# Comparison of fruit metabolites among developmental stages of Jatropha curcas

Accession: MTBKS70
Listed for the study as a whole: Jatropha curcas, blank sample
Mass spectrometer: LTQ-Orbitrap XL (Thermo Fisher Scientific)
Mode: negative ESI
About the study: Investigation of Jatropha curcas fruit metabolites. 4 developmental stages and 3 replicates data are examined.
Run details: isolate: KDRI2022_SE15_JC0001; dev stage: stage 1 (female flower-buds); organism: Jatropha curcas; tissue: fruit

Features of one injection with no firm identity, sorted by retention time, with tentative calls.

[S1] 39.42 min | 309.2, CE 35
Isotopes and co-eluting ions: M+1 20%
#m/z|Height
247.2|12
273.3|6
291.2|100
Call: Tentative composition C18H29O4-. A better scan would help confirm this.

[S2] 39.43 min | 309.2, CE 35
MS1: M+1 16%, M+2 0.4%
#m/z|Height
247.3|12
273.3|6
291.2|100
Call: Tentative composition C18H29O4-. A better scan would help confirm this.

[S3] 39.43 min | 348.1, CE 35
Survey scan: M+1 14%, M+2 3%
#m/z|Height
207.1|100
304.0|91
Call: Tentatively Ampicillin, CC1(C)SC2C(NC(=O)C(N)c3ccccc3)C(=O)N2C1C(=O)O or a related isomer (C16H19N3O4S, [M-H]-). A better scan would help confirm this.
Chance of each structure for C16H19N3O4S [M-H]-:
  Ampicillin, CC1(C)SC2C(NC(=O)C(N)c3ccccc3)C(=O)N2C1C(=O)O 0.56
  CC1(C)SC2CN(NC(=O)Cc3ccccc3)C(=O)N2C1C(=O)O 0.06
  Penicillin T, CC1(C)SC2C(NC(=O)Cc3ccc(N)cc3)C(=O)N2C1C(=O)O 0.06
  cephradine, CC1=C(C(=O)O)N2C(=O)C(NC(=O)C(N)C3=CCC=CC3)C2SC1 0.04
  other 0.28

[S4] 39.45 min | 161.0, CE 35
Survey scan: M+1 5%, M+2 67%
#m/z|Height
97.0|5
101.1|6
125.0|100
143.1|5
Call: Likely inorganic or metal-containing ion.

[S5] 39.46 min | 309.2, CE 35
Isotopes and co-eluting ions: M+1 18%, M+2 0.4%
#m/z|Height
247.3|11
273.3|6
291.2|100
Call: Tentative composition C18H29O4-. A better scan would help confirm this.

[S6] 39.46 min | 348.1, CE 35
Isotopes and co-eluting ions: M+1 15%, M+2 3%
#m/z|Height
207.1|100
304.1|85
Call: Tentatively Ampicillin, CC1(C)SC2C(NC(=O)C(N)c3ccccc3)C(=O)N2C1C(=O)O or a related isomer (C16H19N3O4S, [M-H]-). A better scan would help confirm this.
Chance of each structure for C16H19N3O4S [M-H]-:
  Ampicillin, CC1(C)SC2C(NC(=O)C(N)c3ccccc3)C(=O)N2C1C(=O)O 0.56
  CC1(C)SC2CN(NC(=O)Cc3ccccc3)C(=O)N2C1C(=O)O 0.06
  Penicillin T, CC1(C)SC2C(NC(=O)Cc3ccc(N)cc3)C(=O)N2C1C(=O)O 0.06
  cephradine, CC1=C(C(=O)O)N2C(=O)C(NC(=O)C(N)C3=CCC=CC3)C2SC1 0.04
  other 0.28

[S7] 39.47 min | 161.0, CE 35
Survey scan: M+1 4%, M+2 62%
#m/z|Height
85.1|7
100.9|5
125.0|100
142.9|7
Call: Tentative composition C6H3Cl2O-. Possibly formed in the source.

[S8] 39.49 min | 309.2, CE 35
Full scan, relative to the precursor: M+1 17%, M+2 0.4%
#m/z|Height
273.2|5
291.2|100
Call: Tentative composition C18H29O4-. A better scan would help confirm this.
